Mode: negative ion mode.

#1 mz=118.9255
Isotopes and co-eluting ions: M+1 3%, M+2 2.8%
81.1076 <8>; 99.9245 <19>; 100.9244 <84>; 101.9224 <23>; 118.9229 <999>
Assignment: Reads as inorganic or metal-containing ion. Estimated probability 0.80. Elutes at 18.8 min. Collision energy 21.5.

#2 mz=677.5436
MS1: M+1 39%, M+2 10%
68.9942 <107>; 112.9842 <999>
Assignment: Reads as inorganic or metal-containing ion. Estimated probability 0.65. Elutes at 18.8 min. Collision energy 21.5.

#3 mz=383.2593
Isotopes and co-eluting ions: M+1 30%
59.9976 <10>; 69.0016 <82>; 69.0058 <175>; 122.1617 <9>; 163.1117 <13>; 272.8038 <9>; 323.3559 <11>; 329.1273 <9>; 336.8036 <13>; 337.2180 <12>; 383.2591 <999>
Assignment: The ion is C25H35O3-. A better scan would help confirm this. Elutes at 18.7 min. Collision energy 21.5.

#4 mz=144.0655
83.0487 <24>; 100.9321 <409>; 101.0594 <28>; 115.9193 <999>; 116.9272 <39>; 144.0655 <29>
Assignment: Reads as inorganic or metal-containing ion. Estimated probability 0.80. Elutes at 18.8 min. Collision energy 21.5.

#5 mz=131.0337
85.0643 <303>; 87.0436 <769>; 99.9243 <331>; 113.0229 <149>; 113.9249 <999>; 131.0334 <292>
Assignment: Mass differences fit CO2 to 87.0436. The spectrum may be mixed. Elutes at 18.8 min. Collision energy 21.5.

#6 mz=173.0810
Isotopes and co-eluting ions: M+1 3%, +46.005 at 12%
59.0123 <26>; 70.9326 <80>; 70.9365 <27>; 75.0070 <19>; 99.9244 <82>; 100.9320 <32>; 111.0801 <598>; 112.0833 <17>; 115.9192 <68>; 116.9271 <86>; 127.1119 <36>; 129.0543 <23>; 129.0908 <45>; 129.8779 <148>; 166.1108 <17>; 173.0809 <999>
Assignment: Reads as inorganic or metal-containing ion. A better scan would help confirm this. Estimated probability 0.78. Elutes at 18.7 min. Collision energy 21.5.

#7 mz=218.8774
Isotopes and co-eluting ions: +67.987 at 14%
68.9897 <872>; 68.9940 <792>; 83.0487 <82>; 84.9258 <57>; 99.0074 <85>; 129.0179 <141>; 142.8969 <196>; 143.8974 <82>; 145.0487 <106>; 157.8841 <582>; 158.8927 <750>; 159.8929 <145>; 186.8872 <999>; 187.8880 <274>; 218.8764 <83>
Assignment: Reads as inorganic or metal-containing ion. Estimated probability 0.80. Elutes at 18.7 min. Collision energy 21.5.

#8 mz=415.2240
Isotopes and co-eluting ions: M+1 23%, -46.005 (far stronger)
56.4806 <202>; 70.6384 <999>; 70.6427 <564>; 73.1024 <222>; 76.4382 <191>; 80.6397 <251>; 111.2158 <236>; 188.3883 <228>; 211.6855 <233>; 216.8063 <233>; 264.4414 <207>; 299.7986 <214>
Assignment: Tentative composition C23H31N2O5-. Much of the strong signal is not assigned to this ion. Elutes at 18.7 min. Collision energy 21.5.

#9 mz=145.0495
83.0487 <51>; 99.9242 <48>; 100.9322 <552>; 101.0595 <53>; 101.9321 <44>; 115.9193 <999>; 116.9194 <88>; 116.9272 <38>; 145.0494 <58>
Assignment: Reads as inorganic or metal-containing ion. Estimated probability 0.80. The spectrum may be mixed. Elutes at 18.8 min. Collision energy 21.5.

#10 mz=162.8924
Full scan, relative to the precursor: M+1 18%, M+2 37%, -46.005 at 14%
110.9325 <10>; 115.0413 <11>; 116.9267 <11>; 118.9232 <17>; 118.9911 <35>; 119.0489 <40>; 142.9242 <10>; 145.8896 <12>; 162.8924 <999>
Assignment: Reads as inorganic or metal-containing ion. A better scan would help confirm this. Estimated probability 0.78. Elutes at 18.8 min. Collision energy 21.5.

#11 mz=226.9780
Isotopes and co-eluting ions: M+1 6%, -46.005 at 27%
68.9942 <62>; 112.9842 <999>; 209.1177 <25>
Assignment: Reads as inorganic or metal-containing ion. A better scan would help confirm this. Estimated probability 0.78. Elutes at 18.8 min. Collision energy 21.5.

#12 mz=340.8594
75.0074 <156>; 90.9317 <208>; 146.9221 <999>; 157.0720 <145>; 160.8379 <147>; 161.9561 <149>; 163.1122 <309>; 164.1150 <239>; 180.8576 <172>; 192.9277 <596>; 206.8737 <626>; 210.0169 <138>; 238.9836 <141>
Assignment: Reads as inorganic or metal-containing ion. Estimated probability 0.80. The spectrum may be mixed. Elutes at 18.7 min. Collision energy 21.5.

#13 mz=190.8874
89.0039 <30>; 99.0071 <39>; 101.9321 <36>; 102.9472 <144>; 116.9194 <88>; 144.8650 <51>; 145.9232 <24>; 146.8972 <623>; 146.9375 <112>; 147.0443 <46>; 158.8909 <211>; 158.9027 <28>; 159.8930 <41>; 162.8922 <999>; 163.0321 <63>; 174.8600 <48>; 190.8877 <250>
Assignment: Reads as inorganic or metal-containing ion. Estimated probability 0.80. The spectrum may be mixed. Elutes at 18.8 min. Collision energy 21.5.

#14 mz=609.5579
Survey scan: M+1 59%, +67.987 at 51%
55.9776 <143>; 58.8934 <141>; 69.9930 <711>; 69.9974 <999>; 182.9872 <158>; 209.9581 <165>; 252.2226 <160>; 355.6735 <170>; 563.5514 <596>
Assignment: Tentative composition C37H73N2O4-. Much of the strong signal is not assigned to this ion. Elutes at 18.7 min. Collision energy 21.5.

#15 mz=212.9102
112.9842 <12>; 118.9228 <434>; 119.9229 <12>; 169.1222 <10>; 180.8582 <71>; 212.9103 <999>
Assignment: Reads as inorganic or metal-containing ion. Estimated probability 0.80. Elutes at 18.8 min. Collision energy 21.5.

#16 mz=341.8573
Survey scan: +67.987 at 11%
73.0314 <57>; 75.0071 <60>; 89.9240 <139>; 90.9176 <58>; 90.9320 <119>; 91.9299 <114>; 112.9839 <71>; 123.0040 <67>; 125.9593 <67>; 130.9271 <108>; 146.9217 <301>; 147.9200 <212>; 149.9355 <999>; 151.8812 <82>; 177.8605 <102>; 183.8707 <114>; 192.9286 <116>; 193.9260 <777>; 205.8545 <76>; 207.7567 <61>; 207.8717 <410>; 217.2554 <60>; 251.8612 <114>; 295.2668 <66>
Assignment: Reads as inorganic or metal-containing ion. Estimated probability 0.80. Elutes at 18.7 min. Collision energy 21.5.

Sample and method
Sample origin: Solanum lycopersicum
MS platform: Thermo Q Exactive Plus Orbitrap
Extract: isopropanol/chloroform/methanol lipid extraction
Strain: Moneymaker
Method: C30 reversed phase, negative mode
Material: roots
Treatment: hypoxia (48 h waterlogging)
Sample: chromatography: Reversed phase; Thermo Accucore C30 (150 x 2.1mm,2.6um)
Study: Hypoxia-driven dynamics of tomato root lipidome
